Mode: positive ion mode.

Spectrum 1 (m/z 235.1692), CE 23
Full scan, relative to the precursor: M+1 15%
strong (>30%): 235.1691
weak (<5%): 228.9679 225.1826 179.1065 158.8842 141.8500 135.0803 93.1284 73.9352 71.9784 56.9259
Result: Best ion formula, uncertain: C15H23O2+. Retention time: 23.7 min.

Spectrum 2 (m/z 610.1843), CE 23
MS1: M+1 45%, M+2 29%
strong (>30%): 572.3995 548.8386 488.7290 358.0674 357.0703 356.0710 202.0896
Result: Likely siloxane background ion. This scan alone may not settle the call. Confidence 0.93. Retention time: 23.7 min.

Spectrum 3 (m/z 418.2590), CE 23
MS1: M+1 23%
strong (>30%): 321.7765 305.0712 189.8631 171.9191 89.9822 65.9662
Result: Best ion formula, uncertain: C24H36NO5+. This scan alone may not settle the call. Much of the strong signal is not assigned to this ion. Retention time: 23.7 min.

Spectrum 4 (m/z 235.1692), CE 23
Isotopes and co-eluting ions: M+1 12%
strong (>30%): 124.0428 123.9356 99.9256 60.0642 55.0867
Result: Best ion formula, uncertain: C15H23O2+. Much of the strong signal is not assigned to this ion. Retention time: 23.7 min.

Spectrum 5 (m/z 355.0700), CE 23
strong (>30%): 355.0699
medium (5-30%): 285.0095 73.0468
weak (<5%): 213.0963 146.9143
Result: Likely siloxane background ion. This scan alone may not settle the call. Confidence 0.93. Retention time: 23.7 min.

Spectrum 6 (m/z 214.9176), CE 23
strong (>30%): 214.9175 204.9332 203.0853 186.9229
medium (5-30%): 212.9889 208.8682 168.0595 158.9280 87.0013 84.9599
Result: Likely inorganic or metal-containing ion. Confidence 0.80. Retention time: 23.7 min.

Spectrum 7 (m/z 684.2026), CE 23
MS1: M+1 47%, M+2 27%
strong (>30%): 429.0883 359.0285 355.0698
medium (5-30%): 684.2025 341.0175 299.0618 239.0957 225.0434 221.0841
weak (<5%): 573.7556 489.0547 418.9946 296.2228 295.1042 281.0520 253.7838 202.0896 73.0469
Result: Likely siloxane background ion. Confidence 0.95. Retention time: 23.8 min.

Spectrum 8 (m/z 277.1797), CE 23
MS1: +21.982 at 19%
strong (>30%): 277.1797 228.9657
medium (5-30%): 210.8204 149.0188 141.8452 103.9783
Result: Best ion formula, uncertain: C17H25O3+. Retention time: 23.8 min.

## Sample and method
Organism: Homo sapiens
Instrument: Thermo Orbitrap Exploris 240
Preparation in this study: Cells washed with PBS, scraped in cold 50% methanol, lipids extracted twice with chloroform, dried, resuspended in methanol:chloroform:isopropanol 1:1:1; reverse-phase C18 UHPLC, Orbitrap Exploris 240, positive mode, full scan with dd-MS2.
Material: cultured fibroblast cells
Treatment: HCMV infection (TB40/E-GFP)
Strain: HFF-hTERT fibroblasts
Time: 48 hours post infection
Sample: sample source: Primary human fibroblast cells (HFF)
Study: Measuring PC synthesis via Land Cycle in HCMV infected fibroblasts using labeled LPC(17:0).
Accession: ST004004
